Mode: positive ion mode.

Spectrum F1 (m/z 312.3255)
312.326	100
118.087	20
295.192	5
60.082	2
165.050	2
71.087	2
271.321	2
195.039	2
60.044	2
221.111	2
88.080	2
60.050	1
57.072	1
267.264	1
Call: Best ion formula, uncertain: C20H42NO+. The call may need more than this one scan. tR 235 s.

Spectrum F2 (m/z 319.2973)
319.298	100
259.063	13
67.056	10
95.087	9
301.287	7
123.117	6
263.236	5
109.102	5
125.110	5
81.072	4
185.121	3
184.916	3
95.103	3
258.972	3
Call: Best ion formula, uncertain: C22H39O+. This scan alone may not settle the call. tR 236 s.

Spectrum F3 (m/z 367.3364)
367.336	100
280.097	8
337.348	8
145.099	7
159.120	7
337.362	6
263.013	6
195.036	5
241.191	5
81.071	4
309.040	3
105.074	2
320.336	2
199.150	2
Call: Fragments with one fitting formula: 81.071 C6H9+. tR 236 s.

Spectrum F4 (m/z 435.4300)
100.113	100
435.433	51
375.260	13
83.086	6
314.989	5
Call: Ion C28H55N2O+, likely [M+H]+ of C28H54N2O; structure open. tR 237 s.
Assigned peaks: m/z 83.086 C6H11+ | m/z 100.113 C6H14N+ | m/z 435.433 precursor

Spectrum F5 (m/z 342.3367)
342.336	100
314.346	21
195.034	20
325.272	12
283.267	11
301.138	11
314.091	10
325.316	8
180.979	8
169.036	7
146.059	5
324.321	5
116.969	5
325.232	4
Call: The ion is C21H44NO2+. This scan alone may not settle the call. tR 238 s.

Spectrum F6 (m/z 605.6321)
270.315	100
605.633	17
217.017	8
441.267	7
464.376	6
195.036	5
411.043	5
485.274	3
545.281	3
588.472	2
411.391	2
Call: Tentative formulas, best first: C40H81N2O+ (32% of fragment height). tR 239 s.

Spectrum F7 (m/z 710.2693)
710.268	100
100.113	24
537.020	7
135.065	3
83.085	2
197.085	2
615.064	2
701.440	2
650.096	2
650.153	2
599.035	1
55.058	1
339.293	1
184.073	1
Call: Fragments with one fitting formula: 100.113 C6H14N+, 83.085 C6H11+. tR 242 s.

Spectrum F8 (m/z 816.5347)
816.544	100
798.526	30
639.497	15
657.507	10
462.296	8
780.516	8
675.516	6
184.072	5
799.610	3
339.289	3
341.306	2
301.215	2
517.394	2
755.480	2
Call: Best ion formula, uncertain: C43H79NO11P+. tR 242 s.
Assigned peaks: m/z 184.072 C5H15NO4P+ | m/z 301.215 C20H29O2+ | m/z 339.289 C21H39O3+ | m/z 341.306 C21H41O3+ | m/z 462.296 C23H45NO6P+ | m/z 675.516 C41H71O7+ (C2H8NO4P lost) | m/z 780.516 C43H75NO9P+ (2 H2O lost) | m/z 798.526 C43H77NO10P+ (H2O lost) | m/z 816.544 precursor

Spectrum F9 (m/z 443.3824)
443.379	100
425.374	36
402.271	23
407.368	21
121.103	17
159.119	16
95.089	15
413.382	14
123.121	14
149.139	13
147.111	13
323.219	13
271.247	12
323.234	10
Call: Mass differences fit H2O to 425.374. tR 246 s.

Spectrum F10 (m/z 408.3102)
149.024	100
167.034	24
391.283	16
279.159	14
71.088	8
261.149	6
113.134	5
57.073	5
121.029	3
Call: Ion C24H42NO4+, likely [M+NH4]+ of C24H38O4; structure open. Class: Benzene and substituted derivatives. tR 249 s.
Assigned peaks: m/z 149.024 C8H5O3+ | m/z 167.034 C8H7O4+ | m/z 279.159 C16H23O4+ (C8H19N lost) | m/z 391.283 C24H39O4+ (NH3 lost)
Structure candidates for C24H38O4 [M+NH4]+, most likely first: Bis(2-ethylhexyl) terephthalate, CCCCC(CC)COC(=O)c1ccc(C(=O)OCC(CC)CCCC)cc1 0.30 | bis(2-ethylhexyl) benzene-1,3-dicarboxylate, CCCCC(CC)COC(=O)c1cccc(C(=O)OCC(CC)CCCC)c1 0.09 | dioctyl benzene-1,4-dicarboxylate, CCCCCCCCOC(=O)c1ccc(C(=O)OCCCCCCCC)cc1 0.06 | bis(6-methylheptyl) benzene-1,3-dicarboxylate, CC(C)CCCCCOC(=O)c1cccc(C(=O)OCCCCCC(C)C)c1 0.04 | dioctyl benzene-1,3-dicarboxylate, CCCCCCCCOC(=O)c1cccc(C(=O)OCCCCCCCC)c1 0.04 | other 0.47

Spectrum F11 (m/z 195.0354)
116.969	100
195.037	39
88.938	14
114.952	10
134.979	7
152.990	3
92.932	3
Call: Reads as inorganic or metal-containing ion. tR 259 s.

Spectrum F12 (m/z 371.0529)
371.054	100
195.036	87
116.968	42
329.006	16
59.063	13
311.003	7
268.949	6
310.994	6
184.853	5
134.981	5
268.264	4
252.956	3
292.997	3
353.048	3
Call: Reads as metal adduct ion. tR 260 s.

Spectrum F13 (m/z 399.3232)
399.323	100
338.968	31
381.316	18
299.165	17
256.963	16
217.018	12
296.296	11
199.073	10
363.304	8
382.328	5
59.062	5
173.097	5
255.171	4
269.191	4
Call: Mass differences fit 2 H2O to 363.304. tR 260 s.

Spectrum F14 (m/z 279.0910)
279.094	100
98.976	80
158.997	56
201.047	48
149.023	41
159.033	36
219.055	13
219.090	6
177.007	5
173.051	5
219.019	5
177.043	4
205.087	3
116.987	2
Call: Reads as metal adduct ion. tR 262 s.

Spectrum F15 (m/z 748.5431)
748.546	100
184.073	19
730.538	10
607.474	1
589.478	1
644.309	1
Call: Mass differences fit H2O to 730.538. Tentative formulas, best first: C40H79NO9P+ (93% of fragment height). tR 263 s.

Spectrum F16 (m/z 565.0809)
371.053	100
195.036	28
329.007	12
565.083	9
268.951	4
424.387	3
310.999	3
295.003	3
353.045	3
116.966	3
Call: Tentative formulas, best first: C27H22N2O8PS+ (81% of fragment height); C16H27N2O16P2+ (84% of fragment height). The first would be C27H21N2O8PS as [M+H]+. tR 265 s.

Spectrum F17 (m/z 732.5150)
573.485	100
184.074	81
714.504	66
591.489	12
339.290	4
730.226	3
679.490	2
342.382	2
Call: Best ion formula, uncertain: C39H75NO9P+. tR 265 s.
Assigned peaks: m/z 184.074 C5H15NO4P+ | m/z 573.485 C37H65O4+ (C2H10NO5P lost) | m/z 591.489 C37H68O3P+ (C2H7NO6 lost) | m/z 714.504 C39H73NO8P+ (H2O lost)

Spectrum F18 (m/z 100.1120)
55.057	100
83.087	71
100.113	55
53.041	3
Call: The ion is C6H14N+. tR 267 s.

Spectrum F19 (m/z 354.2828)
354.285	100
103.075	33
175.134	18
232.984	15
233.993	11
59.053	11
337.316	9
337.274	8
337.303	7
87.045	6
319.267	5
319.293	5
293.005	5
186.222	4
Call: Best ion formula, uncertain: C17H40NO6+. This scan alone may not settle the call. tR 269 s.

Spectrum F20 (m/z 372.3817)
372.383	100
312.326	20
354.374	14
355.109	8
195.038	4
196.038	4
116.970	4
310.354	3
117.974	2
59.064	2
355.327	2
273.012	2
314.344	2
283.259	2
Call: Best ion formula, uncertain: C23H50NO2+. This scan alone may not settle the call. tR 269 s.
Assigned peaks: m/z 312.326 C20H42NO+ (C3H8O lost) | m/z 354.374 C23H48NO+ (H2O lost) | m/z 372.383 precursor
Structure candidates, most likely first: Tricosanoate, CCCCCCCCCCCCCCCCCCCCCCC(=O)O as [M+NH4]+ 0.08 | 20-(3-hydroxypropylamino)icosan-1-ol, OCCCCCCCCCCCCCCCCCCCCNCCCO as [M+H]+ 0.03 | other 0.89

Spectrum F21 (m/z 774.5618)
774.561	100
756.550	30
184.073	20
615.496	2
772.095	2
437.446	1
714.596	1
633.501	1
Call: Likely the lipid PC 34:2;O (C42H80NO9P, [M+H]+). tR 270 s.
Assigned peaks: m/z 184.073 C5H15NO4P+ | m/z 615.496 C39H67O5+ (C3H14NO4P lost) | m/z 756.550 C42H79NO8P+ (H2O lost) | m/z 774.561 precursor

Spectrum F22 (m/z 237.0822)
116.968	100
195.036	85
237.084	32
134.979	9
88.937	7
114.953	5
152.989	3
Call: Reads as calcium adduct ion (CaC8H21O3S+). tR 272 s.

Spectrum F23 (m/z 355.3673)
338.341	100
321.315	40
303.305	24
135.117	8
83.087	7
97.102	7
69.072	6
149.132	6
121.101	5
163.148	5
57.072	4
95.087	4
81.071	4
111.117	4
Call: Best ion formula, uncertain: C22H47N2O+. tR 275 s.
Assigned peaks: m/z 121.101 C9H13+ | m/z 135.117 C10H15+ | m/z 149.132 C11H17+ | m/z 163.148 C12H19+ (C10H28N2O lost) | m/z 338.341 C22H44NO+ (NH3 lost)

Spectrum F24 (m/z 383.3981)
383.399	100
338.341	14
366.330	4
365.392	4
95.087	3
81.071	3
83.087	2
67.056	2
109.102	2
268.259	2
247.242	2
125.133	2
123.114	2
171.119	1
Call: Ion C24H51N2O+, likely [M+H]+ of C24H50N2O; structure open. tR 275 s.
Assigned peaks: m/z 81.071 C6H9+ | m/z 109.102 C8H13+ | m/z 125.133 C9H17+ | m/z 338.341 C22H44NO+ (C2H7N lost) | m/z 365.392 C24H49N2+ (H2O lost) | m/z 383.399 precursor

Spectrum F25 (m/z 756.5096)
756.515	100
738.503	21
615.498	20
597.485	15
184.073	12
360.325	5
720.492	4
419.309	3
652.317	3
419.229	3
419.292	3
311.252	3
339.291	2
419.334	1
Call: Best ion formula, uncertain: C41H75NO9P+. tR 276 s.
Assigned peaks: m/z 184.073 C5H15NO4P+ | m/z 339.291 C21H39O3+ | m/z 360.325 C24H42NO+ | m/z 419.292 C22H44O5P+ | m/z 615.498 C39H67O5+ (C2H8NO4P lost) | m/z 738.503 C41H73NO8P+ (H2O lost) | m/z 756.515 precursor

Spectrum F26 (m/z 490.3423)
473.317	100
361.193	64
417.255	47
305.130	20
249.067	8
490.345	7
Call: Best ion formula, uncertain: C29H49NO3P+. tR 285 s.
Assigned peaks: m/z 249.067 C13H14O3P+ | m/z 305.130 C17H22O3P+ (C12H27N lost) | m/z 361.193 C21H30O3P+ (C8H19N lost) | m/z 417.255 C25H38O3P+ (C4H11N lost) | m/z 473.317 C29H46O3P+ (NH3 lost) | m/z 490.345 precursor
Structure candidates for C29H45O3P [M+NH4]+, most likely first: bis(2,4-ditert-butylphenyl) methyl phosphite, COP(Oc1ccc(C(C)(C)C)cc1C(C)(C)C)Oc1ccc(C(C)(C)C)cc1C(C)(C)C 0.30 | CC(C)(C)c1ccc(OP(C)(=O)Oc2ccc(C(C)(C)C)cc2C(C)(C)C)c(C(C)(C)C)c1 0.11 | other 0.59

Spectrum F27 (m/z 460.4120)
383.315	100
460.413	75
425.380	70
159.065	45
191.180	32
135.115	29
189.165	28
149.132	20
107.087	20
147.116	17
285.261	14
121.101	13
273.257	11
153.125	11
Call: The ion is C30H54NO2+. This scan alone may not settle the call. tR 288 s.

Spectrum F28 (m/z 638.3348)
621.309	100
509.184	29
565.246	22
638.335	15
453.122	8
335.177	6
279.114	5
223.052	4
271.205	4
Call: Best ion formula, uncertain: C33H54NO7P2+. tR 288 s.
Assigned peaks: m/z 223.052 C11H12O3P+ | m/z 279.114 C15H20O3P+ | m/z 453.122 C21H27O7P2+ (C12H27N lost) | m/z 509.184 C25H35O7P2+ (C8H19N lost) | m/z 565.246 C29H43O7P2+ (C4H11N lost) | m/z 621.309 C33H51O7P2+ (NH3 lost) | m/z 638.335 precursor
Structure candidates for C33H50O7P2 [M+NH4]+, most likely first: CC(C)(C)c1ccc(OP2OCC3(CO2)COP(=O)(Oc2ccc(C(C)(C)C)cc2C(C)(C)C)OC3)c(C(C)(C)C)c1 0.39 | other 0.61

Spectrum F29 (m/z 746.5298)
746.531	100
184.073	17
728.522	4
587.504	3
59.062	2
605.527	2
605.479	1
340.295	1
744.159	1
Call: Tentatively the lipid PC 32:2;O (C40H76NO9P, [M+H]+). tR 289 s.
Assigned peaks: m/z 184.073 C5H15NO4P+ | m/z 587.504 C38H67O4+ (C2H10NO5P lost) | m/z 605.479 C37H65O6+ (C3H12NO3P lost) | m/z 605.527 C35H74O5P+ (C5H3NO4 lost) | m/z 728.522 C40H75NO8P+ (H2O lost) | m/z 746.531 precursor

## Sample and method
Source: Homo sapiens
Sample metadata: strain: HepG2; method: positive mode QTOF; material: cultured liver cells
Data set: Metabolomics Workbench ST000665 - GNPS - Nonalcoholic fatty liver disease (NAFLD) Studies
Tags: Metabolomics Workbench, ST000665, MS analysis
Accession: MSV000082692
